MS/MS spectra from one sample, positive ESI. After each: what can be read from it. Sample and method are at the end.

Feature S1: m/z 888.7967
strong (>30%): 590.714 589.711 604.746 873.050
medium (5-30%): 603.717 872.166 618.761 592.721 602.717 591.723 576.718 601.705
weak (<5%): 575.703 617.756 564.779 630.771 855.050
Composition C56H106NO6+; not identified further. A better scan would help confirm this. It comes off at 4265 s.

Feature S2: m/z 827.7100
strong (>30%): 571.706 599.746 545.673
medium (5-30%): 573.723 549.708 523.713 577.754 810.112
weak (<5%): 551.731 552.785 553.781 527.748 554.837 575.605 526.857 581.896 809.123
Composition C51H96NaO6+; not identified further. A better scan would help confirm this. It comes off at 4240 s.

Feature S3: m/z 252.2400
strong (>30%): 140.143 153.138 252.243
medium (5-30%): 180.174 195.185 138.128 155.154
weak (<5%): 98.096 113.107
Likely formula C15H29N3 ([M+H]+, ion C15H30N3+). Estimated probability 0.76. It comes off at 4272 s.
Annotated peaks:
- 252.243 precursor
- 195.185 C12H23N2+
- 180.174 C12H22N+
- 155.154 C9H19N2+
- 153.138 C9H17N2+
- 140.143 C9H18N+
- 138.128 C9H16N+

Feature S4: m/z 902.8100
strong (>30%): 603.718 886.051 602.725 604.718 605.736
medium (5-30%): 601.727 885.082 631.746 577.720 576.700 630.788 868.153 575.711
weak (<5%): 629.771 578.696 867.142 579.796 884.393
Tentative composition C57H108NO6+. A better scan would help confirm this. It comes off at 4250 s.

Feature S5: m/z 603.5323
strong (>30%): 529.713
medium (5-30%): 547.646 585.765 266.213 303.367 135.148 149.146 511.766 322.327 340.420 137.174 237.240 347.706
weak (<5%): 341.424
Composition C39H71O4+; not identified further. A better scan would help confirm this. It comes off at 4242 s.

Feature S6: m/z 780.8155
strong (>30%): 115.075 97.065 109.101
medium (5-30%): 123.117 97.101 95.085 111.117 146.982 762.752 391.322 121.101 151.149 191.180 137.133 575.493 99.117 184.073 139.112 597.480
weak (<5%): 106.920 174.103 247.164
Fragments with one fitting formula: 151.149 C11H19+, 137.133 C10H17+, 123.117 C9H15+, 121.101 C9H13+, 111.117 C8H15+, 109.101 C8H13+, 99.117 C7H15+, 97.101 C7H13+, 95.085 C7H11+. It comes off at 4234 s.

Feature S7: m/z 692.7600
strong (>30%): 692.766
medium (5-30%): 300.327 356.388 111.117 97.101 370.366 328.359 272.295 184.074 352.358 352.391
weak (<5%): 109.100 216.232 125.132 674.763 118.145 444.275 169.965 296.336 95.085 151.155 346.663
Likely inorganic or metal-containing ion. A better scan would help confirm this. Estimated probability 0.78. It comes off at 4278 s.

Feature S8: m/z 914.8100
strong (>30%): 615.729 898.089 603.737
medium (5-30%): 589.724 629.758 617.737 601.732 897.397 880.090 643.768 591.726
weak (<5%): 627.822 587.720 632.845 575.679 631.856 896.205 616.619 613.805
Tentative composition C58H108NO6+. A better scan would help confirm this. It comes off at 4275 s.

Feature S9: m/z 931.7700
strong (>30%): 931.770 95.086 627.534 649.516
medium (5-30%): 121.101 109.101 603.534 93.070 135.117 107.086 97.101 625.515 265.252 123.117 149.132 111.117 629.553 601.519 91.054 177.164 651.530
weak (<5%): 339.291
Tentative composition C59H104NaO6+. Class: Glycerolipids. Estimated probability 0.63. It comes off at 4272 s.
Annotated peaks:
- 931.770 precursor
- 629.553 C41H73O4+
- 339.291 C21H39O3+
- 177.164 C13H21+
- 149.132 C11H17+
- 135.117 C10H15+
- 123.117 C9H15+
- 121.101 C9H13+
- 111.117 C8H15+
- 109.101 C8H13+
- 107.086 C8H11+
- 97.101 C7H13+
- 95.086 C7H11+
- 93.070 C7H9+
- 91.054 C7H7+

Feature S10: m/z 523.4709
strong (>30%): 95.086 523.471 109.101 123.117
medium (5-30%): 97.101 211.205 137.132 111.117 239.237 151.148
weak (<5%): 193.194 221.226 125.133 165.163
Tentative composition C33H63O4+. It comes off at 4248 s.
Annotated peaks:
- 523.471 precursor
- 239.237 C16H31O+
- 211.205 C14H27O+
- 193.194 C14H25+
- 151.148 C11H19+
- 137.132 C10H17+
- 123.117 C9H15+
- 111.117 C8H15+
- 109.101 C8H13+
- 97.101 C7H13+
- 95.086 C7H11+

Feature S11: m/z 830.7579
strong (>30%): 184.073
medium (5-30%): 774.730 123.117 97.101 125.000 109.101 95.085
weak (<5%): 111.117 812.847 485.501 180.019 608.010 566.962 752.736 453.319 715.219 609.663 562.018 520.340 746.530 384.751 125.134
Fragments with one fitting formula: 123.117 C9H15+, 109.101 C8H13+, 97.101 C7H13+, 95.085 C7H11+. It comes off at 4269 s.

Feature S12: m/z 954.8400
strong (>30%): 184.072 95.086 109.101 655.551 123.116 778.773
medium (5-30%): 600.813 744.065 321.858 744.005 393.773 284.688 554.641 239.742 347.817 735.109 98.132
Fragments with one fitting formula: 109.101 C8H13+, 95.086 C7H11+. It comes off at 4272 s.

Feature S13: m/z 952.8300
strong (>30%): 184.073
medium (5-30%): 95.085 629.548 109.101 653.554 121.101 627.532 655.565 601.514 135.116 123.116 149.133 93.070 339.288 91.054 105.070 340.295 147.119 110.106 97.101
weak (<5%): 317.285 606.165
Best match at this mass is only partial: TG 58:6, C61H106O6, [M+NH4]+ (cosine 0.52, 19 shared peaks). Fragments with one fitting formula: 149.133 C11H17+, 123.116 C9H15+, 121.101 C9H13+, 109.101 C8H13+, 105.070 C8H9+, 97.101 C7H13+, 95.085 C7H11+, 93.070 C7H9+, 91.054 C7H7+. It comes off at 4268 s.

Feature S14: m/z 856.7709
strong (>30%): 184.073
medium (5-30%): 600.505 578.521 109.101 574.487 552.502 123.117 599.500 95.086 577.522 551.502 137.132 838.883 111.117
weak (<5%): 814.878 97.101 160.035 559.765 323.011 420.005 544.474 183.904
Fragments with one fitting formula: 137.132 C10H17+, 123.117 C9H15+, 111.117 C8H15+, 109.101 C8H13+, 95.086 C7H11+. It comes off at 4277 s.

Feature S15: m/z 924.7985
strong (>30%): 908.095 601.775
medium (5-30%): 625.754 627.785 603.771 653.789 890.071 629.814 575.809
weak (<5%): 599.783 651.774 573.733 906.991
Tentative composition C59H106NO6+. It comes off at 4239 s.

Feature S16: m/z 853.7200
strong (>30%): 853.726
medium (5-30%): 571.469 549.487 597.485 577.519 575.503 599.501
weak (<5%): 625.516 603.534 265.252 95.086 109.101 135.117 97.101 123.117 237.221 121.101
Tentative composition C53H98NaO6+. It comes off at 4243 s.
Annotated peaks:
- 853.726 precursor
- 625.516 C39H70NaO4+
- 597.485 C37H66NaO4+
- 265.252 C18H33O+
- 237.221 C16H29O+
- 135.117 C10H15+
- 123.117 C9H15+
- 121.101 C9H13+
- 109.101 C8H13+
- 97.101 C7H13+
- 95.086 C7H11+

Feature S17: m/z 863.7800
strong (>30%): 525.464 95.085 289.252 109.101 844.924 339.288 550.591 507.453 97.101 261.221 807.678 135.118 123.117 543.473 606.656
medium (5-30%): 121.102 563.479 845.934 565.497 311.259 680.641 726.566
Tentative composition C53H103N2O6+. This ion alone may not settle the call. Estimated probability 0.53. It comes off at 4237 s.
Annotated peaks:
- 606.656 C41H84NO+
- 565.497 C34H65N2O4+
- 563.479 C34H63N2O4+
- 550.591 C37H76NO+
- 543.473 C31H63N2O5+
- 525.464 C31H61N2O4+
- 507.453 C31H59N2O3+
- 339.288 C21H39O3+
- 311.259 C19H35O3+
- 289.252 C20H33O+
- 261.221 C18H29O+
- 135.118 C10H15+
- 123.117 C9H15+
- 121.102 C9H13+
- 109.101 C8H13+
- 97.101 C7H13+
- 95.085 C7H11+

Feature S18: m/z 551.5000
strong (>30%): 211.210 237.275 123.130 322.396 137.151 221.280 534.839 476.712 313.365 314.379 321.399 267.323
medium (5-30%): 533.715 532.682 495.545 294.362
Tentative composition C35H67O4+. A better scan would help confirm this. It comes off at 4239 s.

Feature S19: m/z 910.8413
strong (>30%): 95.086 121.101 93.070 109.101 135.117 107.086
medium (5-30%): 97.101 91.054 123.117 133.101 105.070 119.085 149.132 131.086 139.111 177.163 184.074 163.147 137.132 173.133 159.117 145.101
Tentative composition C56H112NO7+. This ion alone may not settle the call. Estimated probability 0.53. It comes off at 4234 s.
Annotated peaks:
- 184.074 C9H12O4+•
- 177.163 C13H21+
- 173.133 C13H17+
- 163.147 C12H19+
- 159.117 C12H15+
- 149.132 C11H17+
- 145.101 C11H13+
- 139.111 C9H15O+
- 137.132 C10H17+
- 135.117 C10H15+
- 133.101 C10H13+
- 131.086 C10H11+
- 123.117 C9H15+
- 121.101 C9H13+
- 119.085 C9H11+
- 109.101 C8H13+
- 107.086 C8H11+
- 105.070 C8H9+
- 97.101 C7H13+
- 95.086 C7H11+
- 93.070 C7H9+
- 91.054 C7H7+

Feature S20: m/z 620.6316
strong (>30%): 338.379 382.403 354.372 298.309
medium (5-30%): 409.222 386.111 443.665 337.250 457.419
Tentative composition C41H82NO2+. Estimated probability 0.74. It comes off at 4261 s.
Annotated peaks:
- 382.403 C25H52NO+
- 354.372 C23H48NO+
- 338.379 C23H48N+
- 298.309 C19H40NO+

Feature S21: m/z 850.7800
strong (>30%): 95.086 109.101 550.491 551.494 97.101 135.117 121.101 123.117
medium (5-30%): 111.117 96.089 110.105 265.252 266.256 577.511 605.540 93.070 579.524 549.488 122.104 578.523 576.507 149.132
Fragments with one fitting formula: 149.132 C11H17+, 135.117 C10H15+, 123.117 C9H15+, 121.101 C9H13+, 111.117 C8H15+, 109.101 C8H13+, 97.101 C7H13+, 95.086 C7H11+, 93.070 C7H9+. It comes off at 4237 s.

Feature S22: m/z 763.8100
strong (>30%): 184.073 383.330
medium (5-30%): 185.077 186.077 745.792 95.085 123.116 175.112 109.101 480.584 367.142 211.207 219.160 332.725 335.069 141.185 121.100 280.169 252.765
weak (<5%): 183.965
Fragments with one fitting formula: 123.116 C9H15+, 109.101 C8H13+, 95.085 C7H11+. It comes off at 4279 s.

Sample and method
Source: Homo sapiens
MS platform: LTQ Orbitrap Velos
Material: primary human airway epithelial cells
Method: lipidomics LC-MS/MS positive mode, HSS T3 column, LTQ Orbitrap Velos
Treatment: mock infection
Time: 12 h
Study: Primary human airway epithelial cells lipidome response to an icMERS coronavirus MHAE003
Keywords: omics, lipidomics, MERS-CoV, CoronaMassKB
